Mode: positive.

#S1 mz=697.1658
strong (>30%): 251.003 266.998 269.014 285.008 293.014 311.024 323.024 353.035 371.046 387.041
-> Candidate ion formulas, none certain: C27H37O19S+ (score 0.57, explains 100%). If right, neutral C27H36O19S, [M+H]+. If C27H37O19S+: peaks explained: 387.041 C11H15O15+, 371.046 C11H15O14+, 323.024 C10H11O12+, 311.024 C9H11O12+, 293.014 C9H9O11+, 269.014 C7H9O11+, 266.998 C7H7O11+, 251.003 C7H7O10+. Eluted at 123 s.

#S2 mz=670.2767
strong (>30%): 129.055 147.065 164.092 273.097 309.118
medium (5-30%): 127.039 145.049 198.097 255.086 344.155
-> Best ion formula, uncertain: C24H48NO20+. Eluted at 123 s.
Peaks: 127.039: C6H7O3+; 129.055: C6H9O3+; 145.049: C6H9O4+; 147.065: C6H11O4+; 164.092: C6H14NO4+; 198.097: C6H16NO6+; 255.086: C12H15O6+; 273.097: C12H17O7+; 309.118: C12H21O9+; 344.155: C12H26NO10+

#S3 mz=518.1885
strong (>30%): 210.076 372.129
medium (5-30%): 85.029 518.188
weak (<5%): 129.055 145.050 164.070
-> Candidate ion formulas, none certain: C22H32NO13+ (score 0.48, explains 91%). Eluted at 125 s.

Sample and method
Sample origin: Baptisia tinctoria
MS platform: Orbitrap Fusion
Study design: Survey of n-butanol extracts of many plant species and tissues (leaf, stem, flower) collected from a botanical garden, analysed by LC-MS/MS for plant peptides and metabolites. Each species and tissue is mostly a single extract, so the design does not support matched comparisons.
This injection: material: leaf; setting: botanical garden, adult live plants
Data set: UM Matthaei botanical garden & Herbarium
